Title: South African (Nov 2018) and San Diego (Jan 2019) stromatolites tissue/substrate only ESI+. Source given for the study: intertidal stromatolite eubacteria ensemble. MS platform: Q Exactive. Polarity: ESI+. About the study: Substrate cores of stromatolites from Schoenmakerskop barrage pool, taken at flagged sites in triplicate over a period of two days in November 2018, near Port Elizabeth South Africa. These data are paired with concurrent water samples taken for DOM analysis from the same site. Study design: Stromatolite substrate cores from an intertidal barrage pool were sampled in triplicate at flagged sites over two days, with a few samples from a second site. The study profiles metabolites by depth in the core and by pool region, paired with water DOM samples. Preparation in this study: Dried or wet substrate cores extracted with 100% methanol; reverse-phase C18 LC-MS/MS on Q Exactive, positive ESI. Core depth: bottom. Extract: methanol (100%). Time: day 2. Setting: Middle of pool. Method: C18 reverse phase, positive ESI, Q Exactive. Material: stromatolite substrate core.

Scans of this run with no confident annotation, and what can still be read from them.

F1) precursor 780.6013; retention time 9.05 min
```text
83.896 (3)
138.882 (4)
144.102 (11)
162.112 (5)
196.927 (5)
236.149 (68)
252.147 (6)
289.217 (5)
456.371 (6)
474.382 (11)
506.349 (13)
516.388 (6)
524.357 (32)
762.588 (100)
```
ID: Precursor loses H2O to 762.588. Fragments with one fitting formula: 144.102 C7H14NO2+. No confident formula. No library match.

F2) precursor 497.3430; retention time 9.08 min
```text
81.070 (11) C6H9+
93.070 (17) C7H9+
95.086 (15) C7H11+
105.070 (21) C8H9+
107.086 (15) C8H11+
119.086 (24) C9H11+
131.086 (15) C10H11+
133.065 (100) C9H9O+
133.101 (14) C10H13+
143.086 (16) C11H11+
145.102 (23) C11H13+
157.101 (21) C12H13+
159.117 (13) C12H15+
161.096 (11) C11H13O+
183.117 (12) C14H15+
197.133 (11) C15H17+
203.143 (28) C14H19O+
209.132 (15) C16H17+
```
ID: Tentatively CC(C=O)=CC=CC(C)=CC=CC(C)=CC=CC=C(C)C=CC=C(C)C=CC1=C(C)C(=O)CCC1(C)C or a related isomer (C35H44O2, [M+H]+).
Structure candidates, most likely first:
- CC(C=O)=CC=CC(C)=CC=CC(C)=CC=CC=C(C)C=CC=C(C)C=CC1=C(C)C(=O)CCC1(C)C as [M+H]+: 26%
- CC(C=CC=C(C)C=CC(=O)C(C)(C)O)=CC=CC=C(C)C=CC=C(C)C=CC1=C(C)C(=O)CCC1(C)C as [M+H-H2O]+: 5%
- CC(=O)C=CC=CC(C)=CC=CC(C)=CC=CC=C(C)C=CC=C(C)C=CC1=C(C)C(=O)CCC1(C)C as [M+H]+ (in silico): 5%
- other: 64%

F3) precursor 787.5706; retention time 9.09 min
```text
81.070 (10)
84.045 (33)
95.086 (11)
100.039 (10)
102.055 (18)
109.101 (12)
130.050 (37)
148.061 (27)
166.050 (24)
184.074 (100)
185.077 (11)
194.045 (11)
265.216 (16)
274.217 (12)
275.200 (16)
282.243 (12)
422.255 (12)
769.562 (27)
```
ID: Precursor loses H2O to 769.562. Fragments with one fitting formula: 130.050 C5H8NO3+, 109.101 C8H13+, 102.055 C4H8NO2+, 100.039 C4H6NO2+, 95.086 C7H11+, 84.045 C4H6NO+, 81.070 C6H9+. Possible markers: 84.045 (glutamate or glutamine fragment). No confident formula. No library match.

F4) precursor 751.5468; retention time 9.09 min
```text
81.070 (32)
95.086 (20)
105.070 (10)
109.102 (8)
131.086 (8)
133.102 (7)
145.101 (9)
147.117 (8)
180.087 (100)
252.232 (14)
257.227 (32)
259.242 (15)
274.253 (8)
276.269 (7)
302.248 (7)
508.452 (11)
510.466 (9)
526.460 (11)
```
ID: Fragments with one fitting formula: 147.117 C11H15+, 145.101 C11H13+, 133.102 C10H13+, 131.086 C10H11+, 109.102 C8H13+, 105.070 C8H9+, 95.086 C7H11+, 81.070 C6H9+. Ranked ion formulas (unconfirmed): C42H75N2O9+ (score 0.27, explains 100%). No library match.

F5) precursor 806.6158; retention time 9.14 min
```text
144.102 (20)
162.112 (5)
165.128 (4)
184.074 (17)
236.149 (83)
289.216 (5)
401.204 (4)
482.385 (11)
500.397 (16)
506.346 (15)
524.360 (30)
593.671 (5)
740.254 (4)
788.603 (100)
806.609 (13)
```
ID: Precursor loses H2O to 788.603. Fragments with one fitting formula: 144.102 C7H14NO2+. No confident formula. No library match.

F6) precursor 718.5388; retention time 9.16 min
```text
81.070 (8) C6H9+
83.086 (3)
95.086 (7) C7H11+
97.101 (6) C7H13+
109.102 (4)
173.989 (3)
184.074 (8) C5H15NO4P+
254.284 (3)
258.243 (12) C15H32NO2+
266.285 (19) C18H36N+
284.295 (28) C18H38NO+
321.873 (3)
506.493 (9) C33H64NO2+
522.964 (3)
524.504 (100) C33H66NO3+
542.514 (23) C33H68NO4+
631.564 (29)
644.599 (11)
```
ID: Ion formula probably C39H77NO8P+. This scan alone may not settle the call.

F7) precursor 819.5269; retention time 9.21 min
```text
86.097 (17) C5H12N+
105.070 (8) C8H9+
120.081 (100) C8H10N+
158.118 (4) C8H16NO2+
188.143 (59) C13H18N+
216.139 (5) C14H18NO+
234.149 (9) C14H20NO2+
288.160 (12) C17H22NO3+
305.186 (28) C17H25N2O3+
312.290 (9) C19H38NO2+
333.182 (8) C18H25N2O4+
373.248 (14) C22H33N2O3+
401.243 (11) C23H33N2O4+
442.331 (6) C28H44NO3+
459.354 (12) C23H47N4O5+
555.416 (7) C34H55N2O4+
644.464 (4)
791.534 (22) C46H71N4O7+
```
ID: C47H71N4O8+; most likely C47H70N4O8 as [M+H]+. No structure assigned.

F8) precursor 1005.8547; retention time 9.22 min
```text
81.070 (6) C6H9+
83.086 (56) C6H11+
85.101 (29) C6H13+
95.086 (3)
97.029 (3)
97.101 (100) C7H13+
99.117 (4)
111.117 (65) C8H15+
113.133 (3)
125.133 (30) C9H17+
139.148 (9) C10H19+
141.164 (2)
153.164 (5) C11H21+
167.180 (4)
181.195 (3)
335.368 (3)
353.378 (46) C24H49O+
```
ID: C58H117O12+; most likely C29H58O6 as [2M+H]+. No structure assigned. This ion alone may not settle the call.

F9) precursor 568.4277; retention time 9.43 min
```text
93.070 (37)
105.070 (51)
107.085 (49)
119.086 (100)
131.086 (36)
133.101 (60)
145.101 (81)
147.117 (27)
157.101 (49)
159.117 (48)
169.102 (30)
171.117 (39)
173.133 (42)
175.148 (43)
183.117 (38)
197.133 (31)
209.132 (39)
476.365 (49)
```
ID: Fragments with one fitting formula: 173.133 C13H17+, 171.117 C13H15+, 169.102 C13H13+, 159.117 C12H15+, 157.101 C12H13+, 147.117 C11H15+, 145.101 C11H13+, 133.101 C10H13+, 131.086 C10H11+, 119.086 C9H11+, 107.085 C8H11+, 105.070 C8H9+, 93.070 C7H9+. Ranked ion formulas (unconfirmed): C36H59NO2P+ (score 0.11, explains 100%). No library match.

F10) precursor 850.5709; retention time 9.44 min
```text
86.097 (16) C5H12N+
105.070 (6) C8H9+
120.081 (100) C8H10N+
188.143 (56) C13H18N+
216.139 (4)
234.149 (6) C14H20NO2+
302.176 (9) C18H24NO3+
312.290 (11) C19H38NO2+
319.202 (32) C18H27N2O3+
347.197 (5) C19H27N2O4+
387.264 (11) C23H35N2O3+
415.260 (11) C24H35N2O4+
442.330 (5)
459.357 (16) C28H47N2O3+
555.418 (3)
658.478 (8)
686.473 (4)
805.548 (29) C47H73N4O7+
```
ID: Ion formula probably C48H76N5O8+. This ion alone may not settle the call.

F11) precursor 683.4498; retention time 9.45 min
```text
321.167 (72) C16H26NaO5+
377.195 (6)
486.406 (5)
683.450 (100) C39H64NaO8+ (precursor)
```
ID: Ion formula probably C39H64NaO8+. Likely class: Fatty Acyls.

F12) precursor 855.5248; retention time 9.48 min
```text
188.068 (5) C9H11NNaO2+
200.998 (5)
311.138 (9)
332.170 (6)
397.174 (10)
491.720 (6)
510.262 (11)
520.208 (5)
547.299 (11) C27H44N2NaO8+
787.542 (25) C47H71N4O6+
855.523 (100) C48H72N4NaO8+ (precursor)
```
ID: C48H72N4NaO8+; most likely C48H72N4O8 as [M+Na]+. No structure assigned. Likely class: Peptidomimetics. This ion alone may not settle the call.

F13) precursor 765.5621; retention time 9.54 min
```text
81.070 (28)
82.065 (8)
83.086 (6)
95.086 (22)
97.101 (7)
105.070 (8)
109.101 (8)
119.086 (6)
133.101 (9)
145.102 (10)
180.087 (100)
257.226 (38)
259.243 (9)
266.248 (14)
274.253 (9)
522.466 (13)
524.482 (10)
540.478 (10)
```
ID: Fragments with one fitting formula: 145.102 C11H13+, 133.101 C10H13+, 119.086 C9H11+, 109.101 C8H13+, 105.070 C8H9+, 97.101 C7H13+, 95.086 C7H11+, 83.086 C6H11+, 82.065 C5H8N+, 81.070 C6H9+. No confident formula. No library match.

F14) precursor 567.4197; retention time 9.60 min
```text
81.070 (15) C6H9+
93.070 (16) C7H9+
95.086 (19) C7H11+
105.070 (22) C8H9+
107.086 (17) C8H11+
119.086 (33) C9H11+
131.086 (13) C10H11+
133.065 (100) C9H9O+
133.101 (21) C10H13+
145.101 (26) C11H13+
147.117 (15) C11H15+
157.101 (27) C12H13+
159.118 (15) C12H15+
171.117 (15) C13H15+
185.133 (18) C14H17+
197.133 (17) C15H17+
203.143 (36) C14H19O+
209.133 (15) C16H17+
```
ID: Tentatively 4'-hydroxyechinenone, CC(C=CC=C(C)C=CC1=C(C)C(=O)CCC1(C)C)=CC=CC=C(C)C=CC=C(C)C=CC1=C(C)C(O)CCC1(C)C or a related isomer (C40H54O2, [M+H]+).
Structure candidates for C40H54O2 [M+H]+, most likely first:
- 3'-Hydroxyechinenone, CC(C=CC=C(C)C=CC1=C(C)CC(O)CC1(C)C)=CC=CC=C(C)C=CC=C(C)C=CC1=C(C)C(=O)CCC1(C)C: 17%
- 4'-hydroxyechinenone, CC(C=CC=C(C)C=CC1=C(C)C(=O)CCC1(C)C)=CC=CC=C(C)C=CC=C(C)C=CC1=C(C)C(O)CCC1(C)C: 10%
- CC(C=CC=C(C)C=CC1=C(C)C(=O)CCC1(C)C)=CC=CC=C(C)C=CC=C(C)C=CC1=C(C)CCC(O)C1(C)C: 4%
- other: 69%

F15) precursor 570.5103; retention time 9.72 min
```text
84.045 (14) C4H6NO+
95.085 (9) C7H11+
98.060 (12) C5H8NO+
102.055 (10) C4H8NO2+
110.060 (15) C6H8NO+
112.076 (10) C6H10NO+
114.055 (10) C5H8NO2+
132.065 (10) C5H10NO3+
228.231 (8)
278.248 (31) C18H32NO+
296.259 (79) C18H34NO2+
306.280 (23) C20H36NO+
314.271 (9)
324.290 (100) C20H38NO2+
342.302 (16) C20H40NO3+
370.298 (9)
534.487 (57) C34H64NO3+
552.498 (49) C34H66NO4+
```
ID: A weak lead: Cer 34:1;O4, C34H67NO5, [M+H]+.

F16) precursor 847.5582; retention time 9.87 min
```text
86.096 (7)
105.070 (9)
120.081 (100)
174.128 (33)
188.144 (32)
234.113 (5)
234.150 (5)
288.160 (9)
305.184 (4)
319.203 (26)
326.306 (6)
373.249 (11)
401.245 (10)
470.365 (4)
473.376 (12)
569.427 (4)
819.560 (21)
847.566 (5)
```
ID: Precursor loses CO to 819.560. Fragments with one fitting formula: 174.128 C12H16N+, 120.081 C8H10N+, 105.070 C8H9+, 86.096 C5H12N+. Possible markers: 120.081 (phenylalanine immonium). No confident formula. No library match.

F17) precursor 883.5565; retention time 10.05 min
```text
188.069 (5) C9H11NNaO2+
214.771 (4)
222.112 (4)
229.881 (4)
311.136 (9)
397.175 (11)
510.258 (8)
537.361 (5)
565.375 (6)
657.325 (11) C35H46N4NaO7+
678.446 (5)
825.513 (5)
883.556 (100) C50H76N4NaO8+ (precursor)
```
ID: C50H76N4NaO8+; most likely C50H76N4O8 as [M+Na]+. No structure assigned. This ion alone may not settle the call.

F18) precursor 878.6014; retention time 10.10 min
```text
86.097 (12) C5H12N+
105.070 (8) C8H9+
120.081 (100) C8H10N+
188.144 (54) C13H18N+
216.138 (7) C14H18NO+
234.113 (6) C13H16NO3+
234.149 (8) C14H20NO2+
302.175 (11) C18H24NO3+
319.202 (28) C18H27N2O3+
340.322 (10) C21H42NO2+
347.198 (6) C19H27N2O4+
387.266 (9) C23H35N2O3+
415.259 (9) C24H35N2O4+
487.390 (15) C30H51N2O3+
515.383 (3)
583.443 (4) C31H59N4O6+
686.512 (4)
833.583 (30) C49H77N4O7+
```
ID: Ion formula probably C50H80N5O8+. This ion alone may not settle the call.

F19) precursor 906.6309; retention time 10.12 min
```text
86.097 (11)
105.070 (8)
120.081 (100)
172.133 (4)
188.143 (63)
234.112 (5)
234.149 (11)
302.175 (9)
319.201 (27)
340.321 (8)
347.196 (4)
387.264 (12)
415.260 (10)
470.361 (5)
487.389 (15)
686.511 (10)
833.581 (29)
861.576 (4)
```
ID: Fragments with one fitting formula: 120.081 C8H10N+, 105.070 C8H9+, 86.097 C5H12N+. Possible markers: 120.081 (phenylalanine immonium). No confident formula. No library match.

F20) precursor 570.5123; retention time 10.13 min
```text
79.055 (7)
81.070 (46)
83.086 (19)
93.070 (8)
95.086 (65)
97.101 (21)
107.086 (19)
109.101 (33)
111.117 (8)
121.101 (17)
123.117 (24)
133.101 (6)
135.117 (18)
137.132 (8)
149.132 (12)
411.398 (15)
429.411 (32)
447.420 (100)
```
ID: Fragments with one fitting formula: 149.132 C11H17+, 137.132 C10H17+, 135.117 C10H15+, 133.101 C10H13+, 123.117 C9H15+, 121.101 C9H13+, 111.117 C8H15+, 109.101 C8H13+, 107.086 C8H11+, 97.101 C7H13+, 95.086 C7H11+, 93.070 C7H9+, 83.086 C6H11+, 81.070 C6H9+, 79.055 C6H7+. No confident formula. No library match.

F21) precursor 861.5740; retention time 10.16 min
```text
86.097 (14) C5H12N+
105.070 (9) C8H9+
120.081 (100) C8H10N+
188.144 (58) C13H18N+
216.138 (4)
234.113 (5) C13H16NO3+
234.149 (8) C14H20NO2+
302.176 (7) C18H24NO3+
319.202 (26) C18H27N2O3+
340.322 (10) C21H42NO2+
347.197 (5) C19H27N2O4+
387.265 (11) C23H35N2O3+
415.260 (10) C24H35N2O4+
470.362 (3)
487.390 (13) C30H51N2O3+
583.447 (6) C36H59N2O4+
686.514 (3)
833.579 (18) C49H77N4O7+
```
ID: C50H77N4O8+; most likely C50H76N4O8 as [M+H]+. No structure assigned.

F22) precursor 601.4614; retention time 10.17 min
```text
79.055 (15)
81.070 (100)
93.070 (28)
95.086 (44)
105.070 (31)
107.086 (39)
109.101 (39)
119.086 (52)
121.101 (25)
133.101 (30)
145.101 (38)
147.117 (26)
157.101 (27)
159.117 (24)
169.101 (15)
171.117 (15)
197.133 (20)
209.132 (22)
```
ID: Ranked ion formulas (unconfirmed): C41H61O3+ (score 0.68, explains 100%). If right, neutral C41H60O3, [M+H]+. Assuming C41H61O3+: assigned ions: 209.132 C16H17+, 197.133 C15H17+, 171.117 C13H15+, 169.101 C13H13+, 159.117 C12H15+, 157.101 C12H13+, 147.117 C11H15+, 145.101 C11H13+, 133.101 C10H13+, 121.101 C9H13+, 119.086 C9H11+, 109.101 C8H13+, 107.086 C8H11+, 105.070 C8H9+, 95.086 C7H11+, 93.070 C7H9+, 81.070 C6H9+, 79.055 C6H7+. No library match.

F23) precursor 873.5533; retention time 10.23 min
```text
435.217 (3)
461.196 (7)
462.204 (4)
463.210 (3)
507.244 (4)
521.219 (2)
535.234 (100) C32H31N4O4+
567.259 (3)
594.247 (16) C34H34N4O6+•
595.255 (78) C34H35N4O6+
873.552 (33) C54H73N4O6+ (precursor)
```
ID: C54H73N4O6+; most likely C54H72N4O6 as [M+H]+. No structure assigned.
Structure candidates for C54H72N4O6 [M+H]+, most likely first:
- CCC1=C(C)c2cc3[nH]c(cc4nc(c5c6[nH]c(cc1n2)c(C)c6C(=O)C5C(=O)OC)C(CCC(=O)OCC=C(C)CCCC(C)CCCC(C)CCCC(C)C)C4C)c(C)c3C=O: 30%
- C=CC1=C(C)C2=NC1=CC1=NC(=CC3=C(C)C4=C(O)C(O)(C(=O)OC)C(=C5NC(=C2)CC5CCC(=O)OCC=C(C)CCCC(C)CCCC(C)CCCC(C)C)C4=N3)C(CC)=C1C: 5%
- other: 65%

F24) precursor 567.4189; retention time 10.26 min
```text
81.070 (50) C6H9+
93.070 (13) C7H9+
105.070 (17) C8H9+
107.085 (15) C8H11+
109.101 (13) C8H13+
119.085 (18) C9H11+
121.101 (12) C9H13+
133.065 (100) C9H9O+
133.101 (15) C10H13+
143.086 (15) C11H11+
145.101 (22) C11H13+
157.101 (24) C12H13+
185.133 (14) C14H17+
195.117 (13) C15H15+
197.133 (13) C15H17+
203.143 (37) C14H19O+
205.159 (11) C14H21O+
209.132 (11) C16H17+
```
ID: Tentatively 4'-hydroxyechinenone, CC(C=CC=C(C)C=CC1=C(C)C(=O)CCC1(C)C)=CC=CC=C(C)C=CC=C(C)C=CC1=C(C)C(O)CCC1(C)C or a related isomer (C40H54O2, [M+H]+). Likely class: Prenol lipids.
Structure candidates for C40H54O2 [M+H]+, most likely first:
- 3'-Hydroxyechinenone, CC(C=CC=C(C)C=CC1=C(C)CC(O)CC1(C)C)=CC=CC=C(C)C=CC=C(C)C=CC1=C(C)C(=O)CCC1(C)C: 17%
- 4'-hydroxyechinenone, CC(C=CC=C(C)C=CC1=C(C)C(=O)CCC1(C)C)=CC=CC=C(C)C=CC=C(C)C=CC1=C(C)C(O)CCC1(C)C: 10%
- CC(C=CC=C(C)C=CC1=C(C)C(=O)CCC1(C)C)=CC=CC=C(C)C=CC=C(C)C=CC1=C(C)CCC(O)C1(C)C: 4%
- other: 69%

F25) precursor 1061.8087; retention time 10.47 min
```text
77.006 (4)
83.086 (4) C6H11+
85.101 (14) C6H13+
97.101 (11) C7H13+
99.117 (2)
105.001 (100) C3H5O2S+
111.117 (8) C8H15+
123.011 (9) C3H7O3S+
273.189 (6) C15H29O2S+
291.198 (6) C15H31O3S+
345.209 (13) C18H33O4S+
531.407 (16)
```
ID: Ion formula probably C60H117O10S2+.
Structure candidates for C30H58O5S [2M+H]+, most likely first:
- Didodecyl 3,3'-sulphinylbispropionate, CCCCCCCCCCCCOC(=O)CC[S+]([O-])CCC(=O)OCCCCCCCCCCCC: 30%
- other: 70%
